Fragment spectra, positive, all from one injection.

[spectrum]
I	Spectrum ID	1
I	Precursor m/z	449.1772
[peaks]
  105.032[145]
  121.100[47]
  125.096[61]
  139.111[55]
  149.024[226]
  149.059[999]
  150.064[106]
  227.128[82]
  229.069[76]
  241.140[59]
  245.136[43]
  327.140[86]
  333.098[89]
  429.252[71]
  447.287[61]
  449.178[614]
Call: Best ion formula, uncertain: C21H30NaO9+. A better scan would help confirm this. Eluted at 5.1 min.
Fragment ions: 449.178 C21H30NaO9+ precursor | 227.128 C12H19O4+ | 149.059 C9H9O2+ | 149.024 C8H5O3+ | 125.096 C8H13O+ | 121.100 C9H13+

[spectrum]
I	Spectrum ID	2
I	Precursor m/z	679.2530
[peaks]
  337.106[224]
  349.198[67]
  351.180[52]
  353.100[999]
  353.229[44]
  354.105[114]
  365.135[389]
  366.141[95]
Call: Ranked ion formulas (unconfirmed): C40H39O10+ 0.31. Eluted at 5.2 min.

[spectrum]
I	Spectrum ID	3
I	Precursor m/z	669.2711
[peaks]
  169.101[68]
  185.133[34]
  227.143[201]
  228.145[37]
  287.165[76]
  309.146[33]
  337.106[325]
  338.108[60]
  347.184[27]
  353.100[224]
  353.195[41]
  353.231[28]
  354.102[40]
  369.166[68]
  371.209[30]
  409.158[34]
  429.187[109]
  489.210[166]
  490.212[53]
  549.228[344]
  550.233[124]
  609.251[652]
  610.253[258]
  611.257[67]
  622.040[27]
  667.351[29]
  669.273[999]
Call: Best ion formula, uncertain: C30H46NaO15+. Eluted at 5.3 min.
Fragment ions: 669.273 C30H46NaO15+ precursor | 489.210 C24H34NaO9+ | 429.187 C22H30NaO7+ | 409.158 C13H29O14+ | 371.209 C19H31O7+ | 369.166 C20H26NaO5+ | 287.165 C18H23O3+ | 227.143 C16H19O+ | 185.133 C14H17+ | 169.101 C13H13+

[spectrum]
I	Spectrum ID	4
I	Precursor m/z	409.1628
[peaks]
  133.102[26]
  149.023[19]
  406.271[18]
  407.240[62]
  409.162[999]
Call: Best ion formula, uncertain: C22H26NaO6+. A better scan would help confirm this. Eluted at 5.3 min.

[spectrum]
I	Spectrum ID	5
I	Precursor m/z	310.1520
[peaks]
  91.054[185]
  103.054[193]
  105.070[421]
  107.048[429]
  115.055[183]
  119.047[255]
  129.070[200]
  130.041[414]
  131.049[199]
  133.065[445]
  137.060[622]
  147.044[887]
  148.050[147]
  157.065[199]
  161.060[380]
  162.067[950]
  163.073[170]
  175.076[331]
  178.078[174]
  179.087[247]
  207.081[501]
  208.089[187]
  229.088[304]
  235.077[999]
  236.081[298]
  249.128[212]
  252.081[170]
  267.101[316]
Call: Reads as calcium adduct ion (CaC12H30O4S+). Eluted at 5.3 min.

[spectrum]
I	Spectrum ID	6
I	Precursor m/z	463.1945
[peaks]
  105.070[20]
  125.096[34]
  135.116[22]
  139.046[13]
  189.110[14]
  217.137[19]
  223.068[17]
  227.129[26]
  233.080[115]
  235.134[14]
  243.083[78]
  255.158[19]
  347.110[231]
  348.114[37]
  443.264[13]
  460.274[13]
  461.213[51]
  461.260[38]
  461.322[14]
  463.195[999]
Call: Best ion formula, uncertain: C22H32NaO9+. A better scan would help confirm this. Eluted at 5.4 min.
Fragment ions: 463.195 C22H32NaO9+ precursor | 347.110 C16H20NaO7+ | 235.134 C14H19O3+ | 227.129 C12H19O4+ | 189.110 C9H17O4+ | 135.116 C10H15+ | 125.096 C8H13O+ | 105.070 C8H9+

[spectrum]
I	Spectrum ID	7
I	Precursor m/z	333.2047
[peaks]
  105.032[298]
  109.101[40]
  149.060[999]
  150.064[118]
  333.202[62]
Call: Best ion formula, uncertain: C20H29O4+. A better scan would help confirm this. Eluted at 5.5 min.
Fragment ions: 149.060 C9H9O2+ | 109.101 C8H13+ | 105.032 C7H5O+

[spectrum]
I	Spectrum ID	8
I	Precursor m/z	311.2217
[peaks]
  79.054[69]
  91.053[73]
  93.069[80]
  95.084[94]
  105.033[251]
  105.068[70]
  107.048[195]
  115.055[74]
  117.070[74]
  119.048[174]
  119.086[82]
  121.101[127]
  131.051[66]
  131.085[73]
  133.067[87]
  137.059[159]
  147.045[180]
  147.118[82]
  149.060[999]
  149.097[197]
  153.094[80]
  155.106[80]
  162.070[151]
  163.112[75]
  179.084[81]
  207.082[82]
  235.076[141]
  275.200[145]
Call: Best ion formula, uncertain: C18H31O4+. Eluted at 5.5 min.
Fragment ions: 275.200 C18H27O2+ (2 H2O lost) | 163.112 C11H15O+ | 155.106 C9H15O2+ | 149.060 C9H9O2+ | 147.118 C11H15+ | 147.045 C9H7O2+ | 137.059 C8H9O2+ | 131.085 C10H11+ | 121.101 C9H13+ | 119.086 C9H11+ | 119.048 C8H7O+ | 117.070 C9H9+ | 115.055 C9H7+ | 107.048 C7H7O+ | 105.068 C8H9+ | 105.033 C7H5O+ | 95.084 C7H11+ | 93.069 C7H9+ | 91.053 C7H7+ | 79.054 C6H7+

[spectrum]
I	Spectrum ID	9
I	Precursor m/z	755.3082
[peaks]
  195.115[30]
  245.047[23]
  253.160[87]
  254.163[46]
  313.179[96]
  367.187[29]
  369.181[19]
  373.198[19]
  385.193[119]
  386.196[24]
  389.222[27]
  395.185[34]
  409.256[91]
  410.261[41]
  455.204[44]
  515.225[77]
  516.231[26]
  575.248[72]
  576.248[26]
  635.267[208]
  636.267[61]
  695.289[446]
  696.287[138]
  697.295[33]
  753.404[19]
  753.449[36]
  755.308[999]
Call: Best ion formula, uncertain: C34H52NaO17+. Eluted at 5.5 min.
Fragment ions: 755.308 C34H52NaO17+ precursor | 253.160 C18H21O+ | 245.047 C6H13O10+

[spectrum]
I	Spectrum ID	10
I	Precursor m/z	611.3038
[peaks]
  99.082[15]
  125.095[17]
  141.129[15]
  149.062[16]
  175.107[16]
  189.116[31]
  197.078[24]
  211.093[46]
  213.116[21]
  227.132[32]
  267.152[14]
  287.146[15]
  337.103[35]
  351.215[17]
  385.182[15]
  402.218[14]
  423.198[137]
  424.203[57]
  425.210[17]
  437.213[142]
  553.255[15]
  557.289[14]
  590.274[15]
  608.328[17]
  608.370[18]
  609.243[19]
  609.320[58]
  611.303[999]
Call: Best ion formula, uncertain: C29H48NaO12+. Eluted at 5.6 min.
Fragment ions: 611.303 C29H48NaO12+ precursor | 553.255 C26H42NaO11+ (C3H6O lost) | 425.210 C20H34NaO8+ | 211.093 C9H16NaO4+ | 197.078 C8H14NaO4+ | 175.107 C10H16NaO+ | 141.129 C9H17O+ | 125.095 C8H13O+ | 99.082 C6H11O+

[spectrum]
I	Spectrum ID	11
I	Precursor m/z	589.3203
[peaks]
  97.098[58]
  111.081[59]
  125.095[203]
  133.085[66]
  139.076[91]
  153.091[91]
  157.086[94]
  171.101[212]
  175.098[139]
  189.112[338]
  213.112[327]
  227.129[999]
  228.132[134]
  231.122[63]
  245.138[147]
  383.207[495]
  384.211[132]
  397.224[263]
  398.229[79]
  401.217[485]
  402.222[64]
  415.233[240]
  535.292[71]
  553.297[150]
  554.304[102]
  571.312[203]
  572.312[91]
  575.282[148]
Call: Best ion formula, uncertain: C29H49O12+. Eluted at 5.6 min.
Fragment ions: 571.312 C29H47O11+ (H2O lost) | 553.297 C29H45O10+ (2 H2O lost) | 535.292 C29H43O9+ (3 H2O lost) | 415.233 C21H35O8+ | 401.217 C20H33O8+ | 397.224 C21H33O7+ | 383.207 C20H31O7+ | 245.138 C12H21O5+ | 231.122 C11H19O5+ | 227.129 C12H19O4+ | 213.112 C11H17O4+ | 189.112 C9H17O4+ | 175.098 C8H15O4+ | 171.101 C9H15O3+ | 157.086 C8H13O3+ | 153.091 C9H13O2+ | 139.076 C8H11O2+ | 133.085 C6H13O3+ | 125.095 C8H13O+ | 111.081 C7H11O+

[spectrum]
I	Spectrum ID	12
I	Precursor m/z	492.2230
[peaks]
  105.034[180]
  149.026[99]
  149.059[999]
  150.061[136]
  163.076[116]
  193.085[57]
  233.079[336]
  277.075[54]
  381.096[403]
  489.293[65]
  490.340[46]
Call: Likely formula C25H30O9 ([M+NH4]+, ion C25H34NO9+). Likely class: Benzene and substituted derivatives. This ion alone may not settle the call. Eluted at 5.7 min.
Fragment ions: 233.079 C13H13O4+ | 193.085 C11H13O3+ | 163.076 C10H11O2+ | 149.059 C9H9O2+ | 105.034 C7H5O+

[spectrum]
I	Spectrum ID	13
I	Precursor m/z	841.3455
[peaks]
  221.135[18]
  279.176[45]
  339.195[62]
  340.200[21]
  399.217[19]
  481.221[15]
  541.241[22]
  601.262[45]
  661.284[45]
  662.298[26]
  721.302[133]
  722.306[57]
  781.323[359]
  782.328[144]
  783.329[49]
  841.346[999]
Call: Precursor loses C2H4O2 to 781.323, C6H12O6 to 661.284. Eluted at 5.7 min.

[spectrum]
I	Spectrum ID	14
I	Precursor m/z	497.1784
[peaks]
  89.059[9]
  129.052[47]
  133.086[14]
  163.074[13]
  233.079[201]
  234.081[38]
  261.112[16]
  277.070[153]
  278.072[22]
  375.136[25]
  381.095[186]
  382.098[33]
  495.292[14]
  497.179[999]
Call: Likely formula C25H30O9 ([M+Na]+, ion C25H30NaO9+). Likely class: Benzene and substituted derivatives. Eluted at 5.7 min.
Fragment ions: 497.179 C25H30NaO9+ precursor | 381.095 C19H18NaO7+ | 375.136 C18H24NaO7+ | 261.112 C15H17O4+ | 133.086 C6H13O3+ | 129.052 C4H10NaO3+ | 89.059 C4H9O2+

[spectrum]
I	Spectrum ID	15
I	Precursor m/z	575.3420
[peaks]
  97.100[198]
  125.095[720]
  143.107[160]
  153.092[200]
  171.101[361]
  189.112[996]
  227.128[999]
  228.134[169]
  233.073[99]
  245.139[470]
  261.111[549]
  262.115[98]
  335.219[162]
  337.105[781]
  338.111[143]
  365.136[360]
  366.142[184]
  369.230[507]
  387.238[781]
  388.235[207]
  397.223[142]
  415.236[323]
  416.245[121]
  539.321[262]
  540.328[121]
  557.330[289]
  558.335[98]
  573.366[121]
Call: Best ion formula, uncertain: C29H51O11+. Eluted at 5.7 min.
Fragment ions: 557.330 C29H49O10+ (H2O lost) | 539.321 C29H47O9+ (2 H2O lost) | 415.236 C21H35O8+ | 397.223 C21H33O7+ | 387.238 C20H35O7+ | 335.219 C20H31O4+ | 261.111 C15H17O4+ | 245.139 C12H21O5+ | 227.128 C12H19O4+ | 189.112 C9H17O4+ | 171.101 C9H15O3+ | 153.092 C9H13O2+ | 143.107 C8H15O2+ | 125.095 C8H13O+ | 97.100 C7H13+

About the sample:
Organism or sample type: Homo sapiens
Acquired on: maXis
Preparation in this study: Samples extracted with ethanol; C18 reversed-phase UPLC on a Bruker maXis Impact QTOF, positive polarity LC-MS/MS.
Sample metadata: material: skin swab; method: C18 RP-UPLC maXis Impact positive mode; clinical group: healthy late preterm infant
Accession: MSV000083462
